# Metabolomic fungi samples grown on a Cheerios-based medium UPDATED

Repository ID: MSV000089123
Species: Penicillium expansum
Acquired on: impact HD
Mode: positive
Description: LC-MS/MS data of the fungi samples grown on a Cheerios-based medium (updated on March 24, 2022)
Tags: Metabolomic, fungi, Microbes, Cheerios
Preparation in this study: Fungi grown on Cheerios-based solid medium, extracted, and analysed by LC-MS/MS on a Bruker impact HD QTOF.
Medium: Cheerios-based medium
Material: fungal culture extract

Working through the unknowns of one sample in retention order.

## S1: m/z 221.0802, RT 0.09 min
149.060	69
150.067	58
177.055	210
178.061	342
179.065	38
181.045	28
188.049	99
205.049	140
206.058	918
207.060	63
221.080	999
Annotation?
[M+H]+ of C12H12O4; probably Eugenitin, COc1cc2oc(C)cc(=O)c2c(O)c1C or a near isomer. Confidence 0.78.
Peak formulas, by exact mass: 149.060 = C9H9O2+ loss of C3H4O2; 177.055 = C10H9O3+ loss of C2H4O; 205.049 = C11H9O4+ loss of CH4; 206.058 = C11H10O4+•; 221.080 = C12H13O4+ precursor
Structure candidates for C12H12O4 [M+H]+, most likely first: Eugenitin, COc1cc2oc(C)cc(=O)c2c(O)c1C, p=0.37; 2,6-dimethyl-5-methoxyl-7-hydroxylchromone, COc1c(C)c(O)cc2oc(C)cc(=O)c12, p=0.06; Isoeugenitin, COc1cc(O)c2c(=O)cc(C)oc2c1C, p=0.04; not listed, p=0.53

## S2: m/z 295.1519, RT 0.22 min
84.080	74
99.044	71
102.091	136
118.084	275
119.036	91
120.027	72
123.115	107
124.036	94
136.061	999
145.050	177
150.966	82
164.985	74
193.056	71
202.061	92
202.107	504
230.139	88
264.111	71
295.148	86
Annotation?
By mass alone: 102.091 C5H12NO+, 99.044 C5H7O2+, 84.080 C5H10N+.

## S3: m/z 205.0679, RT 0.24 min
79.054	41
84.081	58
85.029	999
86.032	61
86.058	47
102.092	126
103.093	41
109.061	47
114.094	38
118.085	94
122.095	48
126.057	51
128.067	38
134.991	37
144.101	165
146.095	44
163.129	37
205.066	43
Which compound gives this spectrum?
Tentatively Mannitol, OCC(O)C(O)C(O)C(O)CO or a related isomer (C6H14O6, [M+Na]+). The call may need more than this one scan. Confidence 0.60.
Peak formulas, by exact mass: 79.054 = C6H7+ loss of H7NaO6; 85.029 = C4H5O2+ loss of C2H9NaO4; 205.066 = C6H14NaO6+ precursor
Structure candidates for C6H14O6 [M+Na]+, most likely first: Mannitol, OCC(O)C(O)C(O)C(O)CO, p=0.60; not listed, p=0.40

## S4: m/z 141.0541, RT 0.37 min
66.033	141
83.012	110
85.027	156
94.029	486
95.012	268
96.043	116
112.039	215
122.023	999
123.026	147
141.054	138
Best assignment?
Composition C7H9O3+; not identified further. May be an in-source fragment.

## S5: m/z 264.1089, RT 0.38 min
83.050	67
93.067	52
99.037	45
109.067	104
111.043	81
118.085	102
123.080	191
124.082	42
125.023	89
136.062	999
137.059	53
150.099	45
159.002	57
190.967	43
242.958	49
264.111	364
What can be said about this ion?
Ion C11H14N5O3+, likely [M+H]+ of C11H13N5O3; structure open. Confidence 0.78.
Peak formulas, by exact mass: 123.080 = C8H11O+ loss of C3H3N5O2; 125.023 = C6H5O3+ loss of C5H9N5; 136.062 = C5H6N5+ loss of C6H8O3; 137.059 = C8H9O2+ loss of C3H5N5O
Structure candidates for C11H13N5O3 [M+H]+, most likely first: Neplanocin A, Nc1ncnc2c1ncn2C1C=C(CO)C(O)C1O, p=0.28; 6-oxo-6-(7H-purin-6-ylamino)hexanoic acid, O=C(O)CCCCC(=O)Nc1ncnc2nc[nH]c12, p=0.07; 2-(6-aminopurin-9-yl)-5-ethenyloxolane-3,4-diol, C=CC1OC(n2cnc3c(N)ncnc32)C(O)C1O, p=0.03; not listed, p=0.62

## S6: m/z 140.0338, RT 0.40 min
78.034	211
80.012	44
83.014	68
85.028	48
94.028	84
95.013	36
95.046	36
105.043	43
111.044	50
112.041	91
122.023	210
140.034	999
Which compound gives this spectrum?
[M+H]+ of C6H5NO3; best candidate, uncertain: 6-hydroxynicotinate, O=C(O)c1ccc(=O)[nH]c1. Confidence 0.53.
Peak formulas, by exact mass: 78.034 = C5H4N+ loss of CH2O3; 85.028 = C4H5O2+ loss of C2HNO; 94.028 = C5H4NO+ loss of CH2O2; 95.013 = C5H3O2+ loss of CH3NO; 122.023 = C6H4NO2+ loss of H2O; 140.034 = C6H6NO3+ precursor
Structure candidates for C6H5NO3 [M+H]+, most likely first: 6-hydroxynicotinate, O=C(O)c1ccc(=O)[nH]c1, p=0.53; not listed, p=0.47

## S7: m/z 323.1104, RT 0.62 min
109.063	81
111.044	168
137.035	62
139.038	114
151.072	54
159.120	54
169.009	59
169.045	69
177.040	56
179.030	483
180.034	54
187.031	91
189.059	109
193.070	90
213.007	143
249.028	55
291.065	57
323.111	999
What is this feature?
Ion formula probably C14H20NaO7+. Confidence 0.53.
Peak formulas, by exact mass: 109.063 = C5H10NaO+; 111.044 = C6H7O2+; 139.038 = C7H7O3+ loss of C7H13NaO4; 151.072 = C7H12NaO2+ loss of C7H8O5; 169.009 = C5H6NaO5+ loss of C9H14O2; 179.030 = C7H8NaO4+ loss of C7H12O3; 193.070 = C7H13O6+ loss of C7H7NaO; 323.111 = C14H20NaO7+ precursor

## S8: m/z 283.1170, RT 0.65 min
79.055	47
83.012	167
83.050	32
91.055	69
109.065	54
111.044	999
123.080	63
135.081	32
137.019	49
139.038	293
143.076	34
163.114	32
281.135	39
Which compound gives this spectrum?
Ion C14H19O6+, likely [M+H]+ of C14H18O6; structure open. Confidence 0.88.
Peak formulas, by exact mass: 79.055 = C6H7+; 83.012 = C4H3O2+; 109.065 = C7H9O+ loss of C7H10O5; 111.044 = C6H7O2+ loss of C8H12O4; 123.080 = C8H11O+ loss of C6H8O5; 139.038 = C7H7O3+ loss of C7H12O3

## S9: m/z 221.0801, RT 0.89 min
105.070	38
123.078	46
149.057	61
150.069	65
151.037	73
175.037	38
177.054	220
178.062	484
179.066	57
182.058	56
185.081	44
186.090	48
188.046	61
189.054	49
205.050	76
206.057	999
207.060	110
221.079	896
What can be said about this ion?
[M+H]+ of C12H12O4; probably Eugenitin, COc1cc2oc(C)cc(=O)c2c(O)c1C or a near isomer. Likely class: Benzopyrans. Confidence 0.76.
Peak formulas, by exact mass: 177.054 = C10H9O3+ loss of C2H4O; 178.062 = C10H10O3+•; 189.054 = C11H9O3+ loss of CH4O; 206.057 = C11H10O4+•; 221.079 = C12H13O4+ precursor
Structure candidates for C12H12O4 [M+H]+, most likely first: Eugenitin, COc1cc2oc(C)cc(=O)c2c(O)c1C, p=0.36; 2,6-dimethyl-5-methoxyl-7-hydroxylchromone, COc1c(C)c(O)cc2oc(C)cc(=O)c12, p=0.06; Isoeugenitin, COc1cc(O)c2c(=O)cc(C)oc2c1C, p=0.04; not listed, p=0.54

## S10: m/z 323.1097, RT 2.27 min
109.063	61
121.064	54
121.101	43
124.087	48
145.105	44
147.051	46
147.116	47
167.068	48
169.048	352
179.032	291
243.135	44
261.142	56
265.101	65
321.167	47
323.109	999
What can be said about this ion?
By mass alone: 121.101 C9H13+, 121.064 C8H9O+.

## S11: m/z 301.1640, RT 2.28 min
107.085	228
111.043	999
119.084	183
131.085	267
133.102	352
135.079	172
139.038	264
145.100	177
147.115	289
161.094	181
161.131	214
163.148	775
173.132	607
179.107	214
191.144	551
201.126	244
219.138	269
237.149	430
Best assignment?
Ion formula probably C15H25O6+. Confidence 0.53.
Peak formulas, by exact mass: 107.085 = C8H11+ loss of C7H14O6; 131.085 = C10H11+ loss of C5H14O6; 133.102 = C10H13+ loss of C5H12O6; 135.079 = C9H11O+ loss of C6H14O5; 139.038 = C7H7O3+ loss of C8H18O3; 145.100 = C11H13+ loss of C4H12O6; 147.115 = C11H15+ loss of C4H10O6; 161.131 = C12H17+ loss of C3H8O6; 163.148 = C12H19+ loss of C3H6O6; 173.132 = C13H17+ loss of C2H8O6; 179.107 = C11H15O2+ loss of C4H10O4; 201.126 = C14H17O+ loss of CH8O5; 219.138 = C14H19O2+ loss of CH6O4

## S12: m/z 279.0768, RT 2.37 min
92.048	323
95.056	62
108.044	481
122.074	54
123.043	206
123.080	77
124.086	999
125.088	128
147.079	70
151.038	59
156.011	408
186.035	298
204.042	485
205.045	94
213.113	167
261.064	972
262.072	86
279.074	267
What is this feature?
By mass alone: 108.044 C6H6NO+.

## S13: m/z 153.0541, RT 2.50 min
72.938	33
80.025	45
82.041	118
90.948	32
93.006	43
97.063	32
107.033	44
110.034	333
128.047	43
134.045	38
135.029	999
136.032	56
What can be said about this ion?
Composition C8H9O3+; not identified further. This scan alone may not settle the call. Much of the strong signal is not assigned to this ion.

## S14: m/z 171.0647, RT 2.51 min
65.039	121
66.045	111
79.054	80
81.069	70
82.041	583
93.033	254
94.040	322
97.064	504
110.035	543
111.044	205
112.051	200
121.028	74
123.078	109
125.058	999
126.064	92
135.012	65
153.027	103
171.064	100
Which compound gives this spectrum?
Ion C8H11O4+, likely [M+H]+ of C8H10O4; structure open. Confidence 0.99.
Peak formulas, by exact mass: 65.039 = C5H5+ loss of C3H6O4; 79.054 = C6H7+ loss of C2H4O4; 81.069 = C6H9+ loss of C2H2O4; 93.033 = C6H5O+ loss of C2H6O3; 94.040 = C6H6O+•; 97.064 = C6H9O+ loss of C2H2O3; 110.035 = C6H6O2+•; 111.044 = C6H7O2+ loss of C2H4O2; 121.028 = C7H5O2+ loss of CH6O2; 171.064 = C8H11O4+ precursor
Structure candidates for C8H10O4 [M+H]+, most likely first: Penicillic acid, C=C(C)C(=O)C(=CC(=O)O)OC, p=0.47; 5-hydroxy-4-methoxy-5-prop-1-en-2-ylfuran-2-one, C=C(C)C1(O)OC(=O)C=C1OC, p=0.08; Aspersclerotiorone G, C=C(OC)C1(O)OC(=O)C=C1C, p=0.06; 3-methoxy-6,6-dimethylpyran-2,5-dione, COC1=CC(=O)C(C)(C)OC1=O, p=0.05; not listed, p=0.34

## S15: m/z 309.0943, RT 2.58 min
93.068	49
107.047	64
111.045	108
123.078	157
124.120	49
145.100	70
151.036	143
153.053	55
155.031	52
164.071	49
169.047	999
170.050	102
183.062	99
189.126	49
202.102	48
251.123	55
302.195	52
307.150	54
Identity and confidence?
Ion formula probably C13H18NaO7+. Confidence 0.80.
Peak formulas, by exact mass: 107.047 = C5H8NaO+; 123.078 = C6H12NaO+ loss of C7H6O6; 145.100 = C11H13+ loss of C2H5NaO7; 151.036 = C6H8NaO3+ loss of C7H10O4; 155.031 = C5H8NaO4+ loss of C8H10O3; 169.047 = C6H10NaO4+ loss of C7H8O3; 183.062 = C7H12NaO4+ loss of C6H6O3

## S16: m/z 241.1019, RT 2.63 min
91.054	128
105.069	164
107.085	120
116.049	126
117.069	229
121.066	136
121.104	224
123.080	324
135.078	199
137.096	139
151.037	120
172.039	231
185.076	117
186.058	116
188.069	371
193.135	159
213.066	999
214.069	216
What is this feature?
By mass alone: 137.096 C9H13O+, 123.080 C8H11O+, 117.069 C9H9+, 107.085 C8H11+, 91.054 C7H7+.

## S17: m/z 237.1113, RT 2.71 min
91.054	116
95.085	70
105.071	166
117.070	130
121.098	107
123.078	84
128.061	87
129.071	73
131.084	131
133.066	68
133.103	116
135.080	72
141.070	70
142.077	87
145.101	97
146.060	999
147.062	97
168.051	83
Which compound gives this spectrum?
Ion formula probably C13H17O4+. This scan alone may not settle the call. Much of the strong signal is not assigned to this ion.

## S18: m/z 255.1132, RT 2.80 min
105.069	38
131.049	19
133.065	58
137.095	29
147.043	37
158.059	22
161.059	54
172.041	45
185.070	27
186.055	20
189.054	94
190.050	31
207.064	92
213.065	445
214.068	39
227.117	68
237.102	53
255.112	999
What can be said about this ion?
Ion formula probably C15H15N2O2+. Confidence 0.52.
Peak formulas, by exact mass: 105.069 = C8H9+ loss of C7H6N2O2; 131.049 = C9H7O+ loss of C6H8N2O; 133.065 = C9H9O+ loss of C6H6N2O; 147.043 = C9H7O2+ loss of C6H8N2; 158.059 = C10H8NO+ loss of C5H7NO; 161.059 = C10H9O2+ loss of C5H6N2; 185.070 = C11H9N2O+ loss of C4H6O; 186.055 = C11H8NO2+ loss of C4H7N; 213.065 = C12H9N2O2+ loss of C3H6; 227.117 = C14H15N2O+ loss of CO; 237.102 = C15H13N2O+ loss of H2O; 255.112 = C15H15N2O2+ precursor

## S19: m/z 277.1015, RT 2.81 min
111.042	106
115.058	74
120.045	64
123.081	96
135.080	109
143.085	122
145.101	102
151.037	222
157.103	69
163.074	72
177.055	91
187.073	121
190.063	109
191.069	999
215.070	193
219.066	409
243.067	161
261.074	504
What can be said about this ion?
By mass alone: 145.101 C11H13+, 143.085 C11H11+.

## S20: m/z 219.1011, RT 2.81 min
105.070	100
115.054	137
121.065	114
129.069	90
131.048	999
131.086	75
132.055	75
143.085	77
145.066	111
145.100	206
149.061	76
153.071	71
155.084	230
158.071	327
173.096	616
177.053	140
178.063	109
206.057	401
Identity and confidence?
Ion C13H15O3+, likely [M+H]+ of C13H14O3; structure open. Confidence 0.71.
Peak formulas, by exact mass: 105.070 = C8H9+ loss of C5H6O3; 115.054 = C9H7+ loss of C4H8O3; 121.065 = C8H9O+ loss of C5H6O2; 129.069 = C10H9+ loss of C3H6O3; 131.048 = C9H7O+ loss of C4H8O2; 131.086 = C10H11+ loss of C3H4O3; 143.085 = C11H11+ loss of C2H4O3; 145.100 = C11H13+ loss of C2H2O3; 158.071 = C11H10O+•; 173.096 = C12H13O+ loss of CH2O2; 177.053 = C10H9O3+ loss of C3H6; 178.063 = C10H10O3+•

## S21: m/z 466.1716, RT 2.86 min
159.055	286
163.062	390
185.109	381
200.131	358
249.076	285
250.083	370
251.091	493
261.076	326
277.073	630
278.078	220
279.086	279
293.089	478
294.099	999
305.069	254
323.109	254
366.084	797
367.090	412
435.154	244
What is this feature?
Not annotated.

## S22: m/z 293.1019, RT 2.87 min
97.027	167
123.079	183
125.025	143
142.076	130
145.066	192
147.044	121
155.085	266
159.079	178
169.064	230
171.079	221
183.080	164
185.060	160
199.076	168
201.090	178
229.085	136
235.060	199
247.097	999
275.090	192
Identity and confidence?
Composition C15H17O6+; not identified further.

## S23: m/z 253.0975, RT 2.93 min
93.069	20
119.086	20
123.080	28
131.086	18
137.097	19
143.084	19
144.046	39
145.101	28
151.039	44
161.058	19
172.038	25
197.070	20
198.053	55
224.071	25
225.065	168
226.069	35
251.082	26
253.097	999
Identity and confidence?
Ion formula probably C15H13N2O2+. This scan alone may not settle the call.

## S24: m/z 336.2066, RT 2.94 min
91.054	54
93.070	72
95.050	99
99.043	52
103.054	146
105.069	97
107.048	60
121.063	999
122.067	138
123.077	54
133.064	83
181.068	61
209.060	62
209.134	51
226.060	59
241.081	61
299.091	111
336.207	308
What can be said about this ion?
Ion C21H26N3O+, likely [M+H]+ of C21H25N3O; structure open. Confidence 0.80.
Peak formulas, by exact mass: 91.054 = C7H7+; 93.070 = C7H9+; 103.054 = C8H7+; 105.069 = C8H9+; 133.064 = C9H9O+; 336.207 = C21H26N3O+ precursor

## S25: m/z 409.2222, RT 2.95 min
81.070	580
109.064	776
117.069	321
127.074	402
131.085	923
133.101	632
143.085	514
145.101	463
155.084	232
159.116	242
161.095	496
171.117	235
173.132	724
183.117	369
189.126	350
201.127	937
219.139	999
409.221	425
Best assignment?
Ion C22H33O7+, likely [M+H]+ of C22H32O7; structure open. Confidence 0.72.
Peak formulas, by exact mass: 81.070 = C6H9+; 109.064 = C7H9O+; 117.069 = C9H9+; 127.074 = C7H11O2+; 131.085 = C10H11+; 133.101 = C10H13+; 143.085 = C11H11+; 145.101 = C11H13+; 155.084 = C12H11+; 159.116 = C12H15+; 161.095 = C11H13O+; 173.132 = C13H17+; 183.117 = C14H15+; 189.126 = C13H17O+; 201.127 = C14H17O+; 409.221 = C22H33O7+ precursor
